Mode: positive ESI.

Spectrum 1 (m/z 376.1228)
10 to 30%: 84.0443 [C4H6NO+]
30 to 70%: 86.0963 [C5H12N+], 137.0597 [C8H9O2+], 150.0550 [C8H8NO2+], 151.0388 [C8H7O3+], 179.0336 [C9H7O4+], 183.0650 [C9H11O4+], 196.0602 [C9H10NO4+], 376.1213 [C15H22NO10+ (precursor)]
over 70%: 165.0547 [C9H9O3+]
Assignment: Composition C15H22NO10+; not identified further. A better scan would help confirm this. Confidence 0.98. tR 1.4 min.

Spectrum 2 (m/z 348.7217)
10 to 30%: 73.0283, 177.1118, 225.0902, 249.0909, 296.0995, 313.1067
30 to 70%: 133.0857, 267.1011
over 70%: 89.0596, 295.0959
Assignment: Fragments with one fitting formula: 133.0857 C6H13O3+, 89.0596 C4H9O2+, 73.0283 C3H5O2+. Possible markers: 133.0857 (polyethylene glycol unit), 89.0596 (polyethylene glycol unit). No formula scored well. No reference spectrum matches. tR 4.5 min.

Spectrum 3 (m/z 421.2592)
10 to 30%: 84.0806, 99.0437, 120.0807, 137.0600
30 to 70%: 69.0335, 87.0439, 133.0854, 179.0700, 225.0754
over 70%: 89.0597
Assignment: Fragments with one fitting formula: 137.0600 C8H9O2+, 133.0854 C6H13O3+, 120.0807 C8H10N+, 99.0437 C5H7O2+, 89.0597 C4H9O2+, 87.0439 C4H7O2+, 84.0806 C5H10N+, 69.0335 C4H5O+. Possible markers: 133.0854 (polyethylene glycol unit), 120.0807 (phenylalanine immonium), 89.0597 (polyethylene glycol unit). No formula scored well. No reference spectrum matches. tR 4.7 min.

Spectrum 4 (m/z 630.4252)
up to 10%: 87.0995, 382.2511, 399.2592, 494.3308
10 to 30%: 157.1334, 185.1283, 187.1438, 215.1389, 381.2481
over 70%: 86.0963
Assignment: C30H57N6O8+; most likely C30H56N6O8 as [M+H]+. No structure assigned. What was isolated is the M+1 isotope of that ion. Confidence 0.82. tR 4.8 min.

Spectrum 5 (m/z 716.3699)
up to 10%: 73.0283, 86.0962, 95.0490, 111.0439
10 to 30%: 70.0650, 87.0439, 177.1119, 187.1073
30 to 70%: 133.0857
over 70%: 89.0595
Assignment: Fragments with one fitting formula: 133.0857 C6H13O3+, 111.0439 C6H7O2+, 95.0490 C6H7O+, 89.0595 C4H9O2+, 87.0439 C4H7O2+, 86.0962 C5H12N+, 73.0283 C3H5O2+, 70.0650 C4H8N+. Possible markers: 133.0857 (polyethylene glycol unit), 89.0595 (polyethylene glycol unit), 70.0650 (proline immonium). No formula scored well. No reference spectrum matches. tR 4.8 min.

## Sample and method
Source: Mus musculus
Instrument: Q Exactive
Study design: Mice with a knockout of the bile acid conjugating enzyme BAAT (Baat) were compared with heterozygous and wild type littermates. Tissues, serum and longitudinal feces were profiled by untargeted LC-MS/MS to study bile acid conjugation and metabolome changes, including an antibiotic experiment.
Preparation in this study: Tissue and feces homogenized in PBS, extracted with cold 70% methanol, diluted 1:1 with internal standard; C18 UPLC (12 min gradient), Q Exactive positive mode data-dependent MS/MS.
Sample metadata: material: feces; genotype: heterozygous Baat knockout; extract: 70% methanol
Dataset: BAAT knockout mouse metabolome
Tags: Mouse, bile acid, BAAT
